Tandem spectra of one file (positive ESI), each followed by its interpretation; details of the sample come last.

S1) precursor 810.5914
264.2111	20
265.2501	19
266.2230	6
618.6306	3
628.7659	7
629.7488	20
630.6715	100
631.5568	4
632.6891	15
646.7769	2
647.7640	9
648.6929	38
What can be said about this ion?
Tentative composition C44H86NNaO8P+. This ion alone may not settle the call. Some main peaks are unassigned, so the spectrum may be mixed. RT 64.3 min.

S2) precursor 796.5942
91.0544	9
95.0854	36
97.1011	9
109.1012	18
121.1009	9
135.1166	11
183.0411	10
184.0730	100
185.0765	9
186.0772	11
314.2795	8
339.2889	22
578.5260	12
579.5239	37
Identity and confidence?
Small ions: 135.1166 C10H15+, 121.1009 C9H13+, 109.1012 C8H13+, 97.1011 C7H13+, 95.0854 C7H11+, 91.0544 C7H7+. Formula: undetermined. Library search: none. RT 48.5 min.

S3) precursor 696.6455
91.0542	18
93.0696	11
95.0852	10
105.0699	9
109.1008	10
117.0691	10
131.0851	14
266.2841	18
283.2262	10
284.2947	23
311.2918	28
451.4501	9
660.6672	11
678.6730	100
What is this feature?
Small ions: 131.0851 C10H11+, 117.0691 C9H9+, 109.1008 C8H13+, 105.0699 C8H9+, 95.0852 C7H11+, 93.0696 C7H9+, 91.0542 C7H7+. Often a marker: 91.0542 (benzyl or tropylium); isomers are possible. Formula: undetermined. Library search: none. RT 65.3 min.

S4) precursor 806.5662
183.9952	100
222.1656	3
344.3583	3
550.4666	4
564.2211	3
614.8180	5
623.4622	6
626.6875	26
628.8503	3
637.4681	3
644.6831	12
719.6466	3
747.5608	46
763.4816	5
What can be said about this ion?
Tentative composition C46H81NO8P+. RT 53.4 min.
Peak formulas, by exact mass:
- m/z 623.4622 C33H68O8P+ (C13H13N lost)

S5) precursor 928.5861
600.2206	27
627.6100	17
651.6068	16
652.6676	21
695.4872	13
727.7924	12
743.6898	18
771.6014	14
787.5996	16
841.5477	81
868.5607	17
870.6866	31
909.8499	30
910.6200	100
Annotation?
Tentative composition C49H87NO13P+. RT 48.0 min.

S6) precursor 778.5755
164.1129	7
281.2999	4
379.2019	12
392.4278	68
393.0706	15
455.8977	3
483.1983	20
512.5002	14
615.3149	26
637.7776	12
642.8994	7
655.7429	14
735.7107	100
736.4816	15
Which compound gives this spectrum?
Tentative composition C45H81NO7P+. A better scan would help confirm this. RT 59.1 min.

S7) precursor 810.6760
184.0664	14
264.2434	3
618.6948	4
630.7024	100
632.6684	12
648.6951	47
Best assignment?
C48H92NO8+; most likely C48H91NO8 as [M+H]+. No structure assigned. A better scan would help confirm this. (p = 0.93). RT 56.9 min.
Peak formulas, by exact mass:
- m/z 632.6684 C43H86NO+ (C5H6O7 lost)

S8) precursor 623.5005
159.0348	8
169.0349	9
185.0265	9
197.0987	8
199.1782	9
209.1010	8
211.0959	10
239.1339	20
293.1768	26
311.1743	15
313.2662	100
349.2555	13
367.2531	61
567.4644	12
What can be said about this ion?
Ion formula C41H67O4+; adduct and structure open. A better scan would help confirm this. Some main peaks are unassigned, so the spectrum may be mixed. RT 47.8 min.

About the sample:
Sample origin: Mus musculus
Acquired on: LTQ Orbitrap Velos
Run details: material: brain cortex; time: 2 days; treatment: wild-type West Nile virus; strain: C57BL/6J; extract: MPLEx chloroform/methanol, lipid phase; method: LC-MS/MS lipidomics, positive mode, C18 150 mm
Title: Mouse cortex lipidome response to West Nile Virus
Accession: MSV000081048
